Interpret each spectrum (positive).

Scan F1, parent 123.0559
78.006 7
80.049 77 C5H6N+ (HNCO lost)
81.054 6
84.958 4
96.046 34 C5H6NO+ (HCN lost)
123.056 100 C6H7N2O+ (precursor)
Interpretation: Likely Nicotinamide, NC(=O)c1cccnc1 (C6H6N2O, [M+H]+). This scan alone may not settle the call. (p = 0.76). RT 0.2 min.
Possible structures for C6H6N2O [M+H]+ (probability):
  76% Nicotinamide, NC(=O)c1cccnc1
  24% something else

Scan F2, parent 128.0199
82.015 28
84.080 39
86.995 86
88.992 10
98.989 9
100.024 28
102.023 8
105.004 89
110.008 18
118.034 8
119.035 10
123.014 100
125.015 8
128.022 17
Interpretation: Probably not a sample metabolite as such: magnesium adduct ion, MgC3H6NO3+. (p = 0.66). RT 0.3 min.

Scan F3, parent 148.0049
84.045 100 C4H6NO+ (O2S lost)
84.081 55
85.027 5 C4H5O2+ (HNOS lost)
85.066 3
85.085 4
97.984 4
130.052 15
130.086 13
137.039 4
Interpretation: Likely Homocysteic acid, NC(CCS(=O)(=O)O)C(=O)O (C4H9NO5S, [M+H-2H2O]+). (p = 0.87). RT 0.3 min.
Possible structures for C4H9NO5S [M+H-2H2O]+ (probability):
  87% Homocysteic acid, NC(CCS(=O)(=O)O)C(=O)O
  13% something else

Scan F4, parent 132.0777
87.056 18 C3H7N2O+ (CH3NO lost)
87.079 8
90.055 100 C3H8NO2+ (CH2N2 lost)
114.068 6 C4H8N3O+ (H2O lost)
115.048 4
132.078 89 C4H10N3O2+ (precursor)
Interpretation: Likely Creatine, CN(CC(=O)O)C(=N)N (C4H9N3O2, [M+H]+). Class: Carboxylic acids and derivatives. (p = 0.86). RT 0.3 min.
Possible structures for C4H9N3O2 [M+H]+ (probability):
  86% Creatine, CN(CC(=O)O)C(=N)N
  14% something else

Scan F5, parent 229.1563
96.081 14 C6H10N+
97.088 6
98.061 3
110.066 2
114.056 10 C5H8NO2+
114.093 2
115.038 2
116.069 4
124.075 7 C7H10NO+
142.088 82 C7H12NO2+ (C4H9NO lost)
143.090 4
170.085 5
229.156 100 C11H21N2O3+ (precursor)
Interpretation: [M]+ of C11H21N2O3; best candidate, uncertain: Tmap, CC(C(=O)N1CCCC1C(=O)[O-])[N+](C)(C)C. (p = 0.68). RT 0.3 min.
Possible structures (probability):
  68% Tmap, CC(C(=O)N1CCCC1C(=O)[O-])[N+](C)(C)C as [M]+
  3% C[N+](C)(C)CCC(=O)N1CCCC1C(=O)O as [M]+ (in silico)
  29% something else

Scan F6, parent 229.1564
82.065 2
96.080 12 C6H10N+
98.062 3
114.057 6
114.092 4 C6H12NO+
115.097 2
116.070 3 C5H10NO2+
127.035 2
142.087 74 C7H12NO2+ (C4H9NO lost)
143.088 8
169.098 2
186.007 2
208.038 2
229.156 100 C11H21N2O3+ (precursor)
Interpretation: [M]+ of C11H21N2O3; best candidate, uncertain: Tmap, CC(C(=O)N1CCCC1C(=O)[O-])[N+](C)(C)C. (p = 0.67). RT 0.4 min.
Possible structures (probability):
  67% Tmap, CC(C(=O)N1CCCC1C(=O)[O-])[N+](C)(C)C as [M]+
  3% C[N+](C)(C)CCC(=O)N1CCCC1C(=O)O as [M]+ (in silico)
  30% something else

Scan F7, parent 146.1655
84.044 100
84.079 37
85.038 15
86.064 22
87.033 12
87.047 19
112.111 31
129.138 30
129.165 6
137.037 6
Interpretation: Best ion formula, uncertain: C7H20N3+. Some main peaks are unassigned, so the spectrum may be mixed. RT 0.4 min.

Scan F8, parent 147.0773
84.045 100 C4H6NO+ (CH5NO2 lost)
84.082 17
86.059 3
87.043 12 C4H7O2+ (CH4N2O lost)
102.054 5 C4H8NO2+ (CH3NO lost)
112.111 4
119.029 2
121.019 2
130.051 7 C5H8NO3+ (NH3 lost)
Interpretation: Likely Glutamine, NC(=O)CCC(N)C(=O)O (C5H10N2O3, [M+H]+). Class: Carboxylic acids and derivatives. (p = 0.86). RT 0.4 min.
Possible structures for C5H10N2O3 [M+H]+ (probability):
  86% Glutamine, NC(=O)CCC(N)C(=O)O
  14% something else

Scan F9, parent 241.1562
84.080 15 C5H10N+
86.061 2 C4H8NO+
112.051 3
114.055 5 C5H8NO2+
116.071 3 C5H10NO2+
116.114 2
123.056 3 C6H7N2O+
126.017 3
126.057 2
144.101 5 C7H14NO2+ (C5H7NO lost)
174.985 2
196.100 9
213.162 5
241.157 100 C12H21N2O3+ (precursor)
Interpretation: Likely formula C12H20N2O3 ([M+H]+, ion C12H21N2O3+). This scan alone may not settle the call. (p = 0.74). RT 0.5 min.

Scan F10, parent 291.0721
84.046 7 C4H6NO+
84.081 15 C5H10N+
86.098 5
88.040 13 C3H6NO2+
110.096 5 C7H12N+
121.034 5
124.078 6
127.086 6 C6H11N2O+
143.122 5
159.029 100
176.981 5
190.995 4 C7H4NaO5+
265.990 5
291.071 19 C10H12N4NaO5+ (precursor)
Interpretation: [M+Na]+ of C10H12N4O5; best candidate, uncertain: Inosine, O=c1nc[nH]c2c1ncn2C1OC(CO)C(O)C1O. This scan alone may not settle the call. (p = 0.62). RT 0.5 min.
Possible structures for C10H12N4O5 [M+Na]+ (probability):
  62% Inosine, O=c1nc[nH]c2c1ncn2C1OC(CO)C(O)C1O
  3% Allopurinol riboside, OCC1OC(n2ncc3c(O)ncnc32)C(O)C1O
  35% something else

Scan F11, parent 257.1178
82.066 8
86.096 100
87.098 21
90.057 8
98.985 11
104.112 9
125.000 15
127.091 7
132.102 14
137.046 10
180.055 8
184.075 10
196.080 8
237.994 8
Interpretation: Small ions: 86.096 C5H12N+, 82.066 C5H8N+. No formula scored well. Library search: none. RT 0.6 min.

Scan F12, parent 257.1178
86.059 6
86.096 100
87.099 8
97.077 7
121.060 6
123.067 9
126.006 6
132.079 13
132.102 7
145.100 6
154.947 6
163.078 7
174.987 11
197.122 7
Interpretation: Small ions: 97.077 C5H9N2+, 86.096 C5H12N+, 86.059 C4H8NO+. Commonly read as 86.096 (leucine or isoleucine immonium), though other structures fit. No formula scored well. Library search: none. RT 0.6 min.

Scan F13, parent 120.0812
91.053 16 C7H7+ (CH3N lost)
93.050 5
93.070 12 C7H9+ (HCN lost)
94.073 4
95.048 26
103.054 100 C8H7+ (NH3 lost)
104.060 19
105.043 19
118.066 7
120.081 75 C8H10N+ (precursor)
Interpretation: The ion is C8H10N+. This scan alone may not settle the call. (p = 0.98). RT 0.6 min.

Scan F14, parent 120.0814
80.051 2
91.056 15
92.053 2
93.070 7 C7H9+ (HCN lost)
95.051 14
102.092 2
103.054 84 C8H7+ (NH3 lost)
104.060 2
105.045 20
118.065 2
120.082 100 C8H10N+ (precursor)
Interpretation: The ion is C8H10N+. This scan alone may not settle the call. (p = 0.98). RT 0.7 min.

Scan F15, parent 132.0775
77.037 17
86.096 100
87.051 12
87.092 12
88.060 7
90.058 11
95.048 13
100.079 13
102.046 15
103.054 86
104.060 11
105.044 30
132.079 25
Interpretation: The ion is C4H10N3O2+. This scan alone may not settle the call. Some main peaks are unassigned, so the spectrum may be mixed. RT 0.9 min.

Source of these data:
Species: Mus musculus
Mass spectrometer: maXis
Study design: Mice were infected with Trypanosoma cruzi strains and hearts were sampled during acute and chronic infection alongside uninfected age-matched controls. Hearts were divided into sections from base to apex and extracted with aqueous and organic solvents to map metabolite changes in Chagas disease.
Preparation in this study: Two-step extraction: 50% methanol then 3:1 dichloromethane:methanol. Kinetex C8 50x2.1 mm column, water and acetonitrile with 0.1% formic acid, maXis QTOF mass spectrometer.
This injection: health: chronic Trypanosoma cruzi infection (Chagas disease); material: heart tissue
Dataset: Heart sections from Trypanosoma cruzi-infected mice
